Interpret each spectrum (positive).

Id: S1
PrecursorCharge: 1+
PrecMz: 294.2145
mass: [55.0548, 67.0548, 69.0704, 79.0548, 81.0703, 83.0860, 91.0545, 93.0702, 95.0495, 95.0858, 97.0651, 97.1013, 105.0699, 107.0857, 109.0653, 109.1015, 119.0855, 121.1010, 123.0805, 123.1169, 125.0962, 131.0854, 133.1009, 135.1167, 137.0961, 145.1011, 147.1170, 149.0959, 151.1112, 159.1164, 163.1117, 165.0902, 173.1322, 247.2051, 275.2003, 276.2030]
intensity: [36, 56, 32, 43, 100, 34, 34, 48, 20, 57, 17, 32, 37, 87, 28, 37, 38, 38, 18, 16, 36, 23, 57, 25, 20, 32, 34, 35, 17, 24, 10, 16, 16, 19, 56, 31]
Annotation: Ion formula C18H29O3+; adduct and structure open. Class: Fatty Acyls. The selected precursor is its M+1 isotope peak. (p = 0.98). Retention 3.3 min.

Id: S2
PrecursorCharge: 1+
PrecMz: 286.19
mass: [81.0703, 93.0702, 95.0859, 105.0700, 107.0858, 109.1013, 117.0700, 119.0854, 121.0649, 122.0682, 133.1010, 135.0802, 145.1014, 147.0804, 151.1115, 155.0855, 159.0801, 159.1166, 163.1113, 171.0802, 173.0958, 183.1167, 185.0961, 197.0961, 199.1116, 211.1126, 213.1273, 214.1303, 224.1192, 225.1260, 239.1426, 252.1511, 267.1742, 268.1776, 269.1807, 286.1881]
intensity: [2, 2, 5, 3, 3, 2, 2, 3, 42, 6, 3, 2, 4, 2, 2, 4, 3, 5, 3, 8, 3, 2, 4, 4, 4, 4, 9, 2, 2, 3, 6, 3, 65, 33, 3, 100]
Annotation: By mass alone: 159.1166 C12H15+, 155.0855 C12H11+, 145.1014 C11H13+, 121.0649 C8H9O+, 95.0859 C7H11+. Formula: undetermined. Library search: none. Retention 3.7 min.

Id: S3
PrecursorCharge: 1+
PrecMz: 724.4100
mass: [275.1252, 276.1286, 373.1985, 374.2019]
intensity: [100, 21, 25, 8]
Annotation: Formula: undetermined. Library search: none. Retention 3.6 min.

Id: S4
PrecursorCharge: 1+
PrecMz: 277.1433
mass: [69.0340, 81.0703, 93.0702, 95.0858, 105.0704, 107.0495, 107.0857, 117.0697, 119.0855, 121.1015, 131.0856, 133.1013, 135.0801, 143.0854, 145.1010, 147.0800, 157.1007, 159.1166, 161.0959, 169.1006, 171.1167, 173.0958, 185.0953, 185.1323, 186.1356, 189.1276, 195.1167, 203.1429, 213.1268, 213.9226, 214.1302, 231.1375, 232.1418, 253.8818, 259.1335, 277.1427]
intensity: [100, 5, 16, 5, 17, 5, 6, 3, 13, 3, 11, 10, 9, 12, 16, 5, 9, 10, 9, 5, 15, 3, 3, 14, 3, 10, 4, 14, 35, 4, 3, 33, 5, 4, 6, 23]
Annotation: By mass alone: 171.1167 C13H15+, 159.1166 C12H15+, 145.1010 C11H13+, 143.0854 C11H11+, 131.0856 C10H11+, 119.0855 C9H11+, 107.0857 C8H11+, 105.0704 C8H9+, 95.0858 C7H11+, 93.0702 C7H9+, 69.0340 C4H5O+. Formula: undetermined. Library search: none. Retention 3.0 min.

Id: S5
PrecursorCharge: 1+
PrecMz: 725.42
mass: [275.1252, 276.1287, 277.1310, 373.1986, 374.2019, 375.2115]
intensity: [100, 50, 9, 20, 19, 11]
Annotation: Formula: undetermined. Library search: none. Retention 3.6 min.

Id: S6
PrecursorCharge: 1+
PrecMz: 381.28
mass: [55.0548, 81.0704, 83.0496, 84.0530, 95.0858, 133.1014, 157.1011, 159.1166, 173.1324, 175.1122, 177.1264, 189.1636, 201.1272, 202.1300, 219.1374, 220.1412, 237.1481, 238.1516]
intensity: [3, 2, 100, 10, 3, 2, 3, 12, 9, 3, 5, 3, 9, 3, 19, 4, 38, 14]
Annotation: By mass alone: 173.1324 C13H17+, 159.1166 C12H15+, 83.0496 C5H7O+. Formula: undetermined. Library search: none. Retention 4.0 min.

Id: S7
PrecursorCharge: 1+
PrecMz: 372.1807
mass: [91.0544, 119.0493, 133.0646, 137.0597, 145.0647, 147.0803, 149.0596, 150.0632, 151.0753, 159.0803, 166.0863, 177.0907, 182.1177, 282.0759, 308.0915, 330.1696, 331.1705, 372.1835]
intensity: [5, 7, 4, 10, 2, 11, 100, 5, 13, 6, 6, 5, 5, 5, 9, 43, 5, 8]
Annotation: Formula: undetermined. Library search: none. Retention 3.4 min.

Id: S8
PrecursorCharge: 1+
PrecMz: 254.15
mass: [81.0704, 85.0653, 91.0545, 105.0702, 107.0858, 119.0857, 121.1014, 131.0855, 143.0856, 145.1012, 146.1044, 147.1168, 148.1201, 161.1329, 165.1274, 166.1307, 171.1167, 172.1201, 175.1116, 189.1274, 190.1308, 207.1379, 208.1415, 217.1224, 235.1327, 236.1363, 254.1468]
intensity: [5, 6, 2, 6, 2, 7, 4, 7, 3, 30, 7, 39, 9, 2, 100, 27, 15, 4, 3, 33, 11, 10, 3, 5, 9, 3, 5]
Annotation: By mass alone: 171.1167 C13H15+, 165.1274 C11H17O+, 145.1012 C11H13+, 131.0855 C10H11+, 119.0857 C9H11+, 105.0702 C8H9+, 85.0653 C5H9O+, 81.0704 C6H9+. Formula: undetermined. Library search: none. Retention 3.6 min.

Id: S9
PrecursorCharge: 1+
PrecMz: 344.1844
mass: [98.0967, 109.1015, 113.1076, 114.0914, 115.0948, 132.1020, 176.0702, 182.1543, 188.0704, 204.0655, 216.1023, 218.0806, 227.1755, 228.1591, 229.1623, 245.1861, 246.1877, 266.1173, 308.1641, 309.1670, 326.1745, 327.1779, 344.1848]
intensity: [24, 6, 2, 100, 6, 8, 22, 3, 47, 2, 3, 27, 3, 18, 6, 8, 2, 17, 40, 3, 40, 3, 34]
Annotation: By mass alone: 132.1020 C6H14NO2+, 114.0914 C6H12NO+, 109.1015 C8H13+, 98.0967 C6H12N+. Formula: undetermined. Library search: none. Retention 3.0 min.

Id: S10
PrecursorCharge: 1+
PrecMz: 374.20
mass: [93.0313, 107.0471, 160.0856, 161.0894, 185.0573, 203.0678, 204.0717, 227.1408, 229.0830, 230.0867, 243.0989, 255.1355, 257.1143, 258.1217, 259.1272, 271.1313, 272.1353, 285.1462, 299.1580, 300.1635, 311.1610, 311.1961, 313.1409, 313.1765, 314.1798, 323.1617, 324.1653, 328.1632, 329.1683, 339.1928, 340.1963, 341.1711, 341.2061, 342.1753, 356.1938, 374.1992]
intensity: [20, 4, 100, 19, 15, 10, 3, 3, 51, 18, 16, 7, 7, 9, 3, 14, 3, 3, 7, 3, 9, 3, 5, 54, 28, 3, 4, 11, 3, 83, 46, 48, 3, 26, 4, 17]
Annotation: Formula: undetermined. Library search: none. Retention 3.2 min.

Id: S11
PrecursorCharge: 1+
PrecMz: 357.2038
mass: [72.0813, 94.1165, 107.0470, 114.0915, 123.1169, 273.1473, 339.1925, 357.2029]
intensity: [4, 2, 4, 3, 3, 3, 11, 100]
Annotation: By mass alone: 123.1169 C9H15+, 114.0915 C6H12NO+, 72.0813 C4H10N+. Formula: undetermined. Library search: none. Retention 2.9 min.

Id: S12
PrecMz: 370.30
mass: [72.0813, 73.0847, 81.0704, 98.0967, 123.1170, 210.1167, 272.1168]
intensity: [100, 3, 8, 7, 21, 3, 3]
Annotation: By mass alone: 123.1170 C9H15+, 98.0967 C6H12N+, 81.0704 C6H9+, 72.0813 C4H10N+. Formula: undetermined. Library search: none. Retention 3.7 min.

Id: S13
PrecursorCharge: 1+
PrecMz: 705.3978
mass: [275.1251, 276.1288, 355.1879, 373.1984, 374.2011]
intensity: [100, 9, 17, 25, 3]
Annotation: Formula: undetermined. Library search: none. Retention 3.7 min.

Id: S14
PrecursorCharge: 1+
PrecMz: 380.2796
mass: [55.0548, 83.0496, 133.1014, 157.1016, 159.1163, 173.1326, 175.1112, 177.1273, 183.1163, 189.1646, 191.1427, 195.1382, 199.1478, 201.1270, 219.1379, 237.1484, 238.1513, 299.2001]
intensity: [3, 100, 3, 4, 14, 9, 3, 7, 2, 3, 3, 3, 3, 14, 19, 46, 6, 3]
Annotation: By mass alone: 173.1326 C13H17+, 83.0496 C5H7O+. Formula: undetermined. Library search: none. Retention 4.0 min.

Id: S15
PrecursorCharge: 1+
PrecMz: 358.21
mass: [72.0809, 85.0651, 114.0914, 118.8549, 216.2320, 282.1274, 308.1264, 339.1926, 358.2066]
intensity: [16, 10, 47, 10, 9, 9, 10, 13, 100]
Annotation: By mass alone: 114.0914 C6H12NO+, 85.0651 C5H9O+, 72.0809 C4H10N+. Formula: undetermined. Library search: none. Retention 2.9 min.

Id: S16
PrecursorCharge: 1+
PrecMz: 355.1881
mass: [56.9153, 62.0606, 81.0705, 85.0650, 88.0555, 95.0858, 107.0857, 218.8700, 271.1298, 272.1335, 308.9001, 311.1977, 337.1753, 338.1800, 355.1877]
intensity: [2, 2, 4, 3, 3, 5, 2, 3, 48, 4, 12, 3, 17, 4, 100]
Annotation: By mass alone: 95.0858 C7H11+, 85.0650 C5H9O+, 81.0705 C6H9+. Formula: undetermined. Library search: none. Retention 3.8 min.

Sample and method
Species: Euphorbiaceae
MS platform: Q-Exactive Plus
Preparation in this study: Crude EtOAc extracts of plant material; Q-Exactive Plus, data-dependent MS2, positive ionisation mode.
Extract: ethyl acetate
Setting: New Caledonia
Method: Q-Exactive Plus, ddMS2, positive mode
Material: plant crude extract
Data set: New Caledonian Euphorbiaceae part1
Keywords: euphorbiaceae, new-caledonia
